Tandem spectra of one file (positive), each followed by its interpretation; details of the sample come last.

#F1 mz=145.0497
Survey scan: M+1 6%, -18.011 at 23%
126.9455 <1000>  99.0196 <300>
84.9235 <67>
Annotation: Tentative composition C6H9O4+. This scan alone may not settle the call. Some main peaks are unassigned, so the spectrum may be mixed. Elutes at 10.6 min. Energy setting: 35.

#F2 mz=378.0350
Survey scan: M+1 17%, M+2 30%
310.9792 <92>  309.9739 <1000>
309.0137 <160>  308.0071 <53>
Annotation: Likely inorganic or metal-containing ion. This scan alone may not settle the call. Estimated probability 0.78. Elutes at 10.6 min. Energy setting: 35.

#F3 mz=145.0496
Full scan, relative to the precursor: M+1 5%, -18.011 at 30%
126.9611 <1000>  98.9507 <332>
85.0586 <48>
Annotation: Tentative composition C6H9O4+. This scan alone may not settle the call. Some main peaks are unassigned, so the spectrum may be mixed. Elutes at 10.6 min. Energy setting: 35.

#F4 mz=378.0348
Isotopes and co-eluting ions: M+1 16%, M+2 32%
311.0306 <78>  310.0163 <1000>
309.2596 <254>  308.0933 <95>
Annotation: Likely inorganic or metal-containing ion. This scan alone may not settle the call. Estimated probability 0.78. Elutes at 10.6 min. Energy setting: 35.

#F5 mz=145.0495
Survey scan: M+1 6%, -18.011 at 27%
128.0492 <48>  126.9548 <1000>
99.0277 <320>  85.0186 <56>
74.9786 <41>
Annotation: Tentative composition C6H9O4+. This scan alone may not settle the call. Some main peaks are unassigned, so the spectrum may be mixed. Elutes at 10.6 min. Energy setting: 35.

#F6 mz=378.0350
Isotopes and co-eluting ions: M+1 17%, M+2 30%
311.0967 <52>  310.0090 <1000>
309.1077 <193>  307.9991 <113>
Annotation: Likely inorganic or metal-containing ion. This scan alone may not settle the call. Estimated probability 0.78. Elutes at 10.7 min. Energy setting: 35.

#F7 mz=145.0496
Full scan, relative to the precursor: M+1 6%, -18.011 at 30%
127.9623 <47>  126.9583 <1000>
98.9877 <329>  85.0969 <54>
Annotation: Tentative composition C6H9O4+. This scan alone may not settle the call. Some main peaks are unassigned, so the spectrum may be mixed. Elutes at 10.7 min. Energy setting: 35.

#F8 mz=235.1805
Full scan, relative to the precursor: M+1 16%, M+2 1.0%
166.0727 <95>  87.0726 <552>
86.0951 <1000>[C5H12N+]
Annotation: Tentative composition C14H23N2O+. Estimated probability 0.61. Elutes at 10.7 min. Energy setting: 35.

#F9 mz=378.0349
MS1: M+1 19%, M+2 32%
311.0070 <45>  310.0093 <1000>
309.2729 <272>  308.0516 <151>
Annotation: Likely inorganic or metal-containing ion. This scan alone may not settle the call. Estimated probability 0.78. Elutes at 10.7 min. Energy setting: 35.

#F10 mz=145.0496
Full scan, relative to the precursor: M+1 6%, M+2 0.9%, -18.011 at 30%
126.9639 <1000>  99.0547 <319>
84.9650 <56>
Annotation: Tentative composition C6H9O4+. This scan alone may not settle the call. Some main peaks are unassigned, so the spectrum may be mixed. Elutes at 10.7 min. Energy setting: 35.

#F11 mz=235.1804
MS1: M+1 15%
166.0864 <74>  87.0664 <508>
86.0968 <1000>[C5H12N+]
Annotation: Tentative composition C14H23N2O+. Estimated probability 0.64. Elutes at 10.7 min. Energy setting: 35.

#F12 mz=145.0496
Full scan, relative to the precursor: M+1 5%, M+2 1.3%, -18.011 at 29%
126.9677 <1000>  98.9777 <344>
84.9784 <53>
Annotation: Tentative composition C6H9O4+. Some main peaks are unassigned, so the spectrum may be mixed. Elutes at 10.7 min. Energy setting: 35.

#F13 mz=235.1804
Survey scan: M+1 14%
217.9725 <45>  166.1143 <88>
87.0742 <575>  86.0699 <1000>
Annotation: Tentative composition C14H23N2O+. Some main peaks are unassigned, so the spectrum may be mixed. Elutes at 10.7 min. Energy setting: 35.

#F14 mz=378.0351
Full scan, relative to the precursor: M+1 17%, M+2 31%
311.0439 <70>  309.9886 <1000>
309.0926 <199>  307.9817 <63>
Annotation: Likely inorganic or metal-containing ion. This scan alone may not settle the call. Estimated probability 0.78. Elutes at 10.8 min. Energy setting: 35.

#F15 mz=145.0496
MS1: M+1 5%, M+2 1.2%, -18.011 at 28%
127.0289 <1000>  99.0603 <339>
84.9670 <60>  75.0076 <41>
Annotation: Tentative composition C6H9O4+. This scan alone may not settle the call. Some main peaks are unassigned, so the spectrum may be mixed. Elutes at 10.8 min. Energy setting: 35.

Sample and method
Listed for the study as a whole: Jatropha curcas, blank sample
Instrument: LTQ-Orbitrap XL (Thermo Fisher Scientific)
Run details: isolate: KDRI2022_SE15_JC0004; organism: Jatropha curcas; dev stage: stage 4; tissue: fruit
Title: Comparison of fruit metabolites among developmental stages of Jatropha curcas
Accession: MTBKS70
